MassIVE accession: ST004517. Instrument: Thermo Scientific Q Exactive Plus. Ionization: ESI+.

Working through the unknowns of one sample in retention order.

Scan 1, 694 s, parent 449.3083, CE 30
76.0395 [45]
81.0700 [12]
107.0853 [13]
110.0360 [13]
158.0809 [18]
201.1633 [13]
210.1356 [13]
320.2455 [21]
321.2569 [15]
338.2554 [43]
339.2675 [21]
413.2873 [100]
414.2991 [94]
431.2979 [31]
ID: Composition C26H42NO5+; not identified further. What was isolated is the M+1 isotope of that ion.

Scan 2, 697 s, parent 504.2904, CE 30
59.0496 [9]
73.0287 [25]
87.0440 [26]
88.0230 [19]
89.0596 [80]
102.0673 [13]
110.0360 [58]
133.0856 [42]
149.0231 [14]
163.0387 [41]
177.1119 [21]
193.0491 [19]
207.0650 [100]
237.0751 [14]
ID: Small ions: 89.0596 C4H9O2+, 87.0440 C4H7O2+, 73.0287 C3H5O2+, 59.0496 C3H7O+. Commonly read as 89.0596 (polyethylene glycol unit), though other structures fit. No formula scored well. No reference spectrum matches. The spectrum may be mixed.

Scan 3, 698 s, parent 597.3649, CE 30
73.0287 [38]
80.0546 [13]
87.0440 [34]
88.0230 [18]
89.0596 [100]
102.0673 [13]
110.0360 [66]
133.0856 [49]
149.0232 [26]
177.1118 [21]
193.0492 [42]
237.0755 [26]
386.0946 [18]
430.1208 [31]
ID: Small ions: 89.0596 C4H9O2+, 87.0440 C4H7O2+, 73.0287 C3H5O2+. Commonly read as 89.0596 (polyethylene glycol unit), though other structures fit. No formula scored well. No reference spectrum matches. The spectrum may be mixed.

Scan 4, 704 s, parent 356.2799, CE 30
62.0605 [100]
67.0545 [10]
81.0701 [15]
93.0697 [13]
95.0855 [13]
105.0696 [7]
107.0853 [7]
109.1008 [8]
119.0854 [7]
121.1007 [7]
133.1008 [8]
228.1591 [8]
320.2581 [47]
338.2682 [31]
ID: A weak lead: NAE 18:2;O2, C20H37NO4, [M+H]+.
Assigned peaks: 62.0605 = C2H8NO+; 67.0545 = C5H7+; 81.0701 = C6H9+; 93.0697 = C7H9+; 95.0855 = C7H11+; 105.0696 = C8H9+; 107.0853 = C8H11+; 109.1008 = C8H13+; 119.0854 = C9H11+; 121.1007 = C9H13+; 228.1591 = C12H22NO3+; 320.2581 = C20H34NO2+ loss of 2 H2O; 338.2682 = C20H36NO3+ loss of H2O

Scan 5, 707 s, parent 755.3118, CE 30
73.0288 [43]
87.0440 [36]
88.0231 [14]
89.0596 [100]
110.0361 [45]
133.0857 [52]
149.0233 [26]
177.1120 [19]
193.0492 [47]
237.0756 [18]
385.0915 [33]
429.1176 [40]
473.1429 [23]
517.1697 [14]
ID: Tentative composition C36H51O17+. Another ion of the same compound would help confirm this.
Assigned peaks: 73.0288 = C3H5O2+; 87.0440 = C4H7O2+; 89.0596 = C4H9O2+; 110.0361 = C6H6O2+•; 149.0233 = C8H5O3+; 177.1120 = C8H17O4+; 193.0492 = C10H9O4+; 237.0756 = C12H13O5+; 385.0915 = C20H17O8+; 429.1176 = C22H21O9+; 473.1429 = C24H25O10+; 517.1697 = C26H29O11+

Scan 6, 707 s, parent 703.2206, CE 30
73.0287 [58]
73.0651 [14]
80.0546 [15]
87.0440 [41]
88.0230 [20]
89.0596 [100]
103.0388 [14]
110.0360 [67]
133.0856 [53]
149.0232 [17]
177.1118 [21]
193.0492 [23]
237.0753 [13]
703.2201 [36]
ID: Small ions: 103.0388 C4H7O3+, 89.0596 C4H9O2+, 87.0440 C4H7O2+, 73.0651 C4H9O+, 73.0287 C3H5O2+. Commonly read as 89.0596 (polyethylene glycol unit), though other structures fit. Formula candidates: C32H40NaO16+ (score 0.08, explains 91%). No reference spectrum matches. The spectrum may be mixed.

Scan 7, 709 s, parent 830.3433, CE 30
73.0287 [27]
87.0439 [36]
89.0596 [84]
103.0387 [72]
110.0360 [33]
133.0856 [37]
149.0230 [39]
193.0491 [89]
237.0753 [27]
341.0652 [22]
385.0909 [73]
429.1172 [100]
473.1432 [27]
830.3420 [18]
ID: Tentative composition C38H56NO19+.
Assigned peaks: 73.0287 = C3H5O2+; 87.0439 = C4H7O2+; 89.0596 = C4H9O2+; 103.0387 = C4H7O3+; 110.0360 = C6H6O2+•; 149.0230 = C8H5O3+; 193.0491 = C10H9O4+; 237.0753 = C12H13O5+; 341.0652 = C18H13O7+; 385.0909 = C20H17O8+; 429.1172 = C22H21O9+; 473.1432 = C24H25O10+; 830.3420 = C38H56NO19+ (precursor)

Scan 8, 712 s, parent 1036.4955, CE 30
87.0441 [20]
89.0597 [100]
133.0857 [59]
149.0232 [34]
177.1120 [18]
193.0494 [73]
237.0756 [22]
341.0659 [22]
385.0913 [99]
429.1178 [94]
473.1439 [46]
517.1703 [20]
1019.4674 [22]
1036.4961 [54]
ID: Mass differences fit NH3 to 1019.4674. Small ions: 89.0597 C4H9O2+, 87.0441 C4H7O2+. Commonly read as 89.0597 (polyethylene glycol unit), though other structures fit. No formula scored well. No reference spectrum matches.
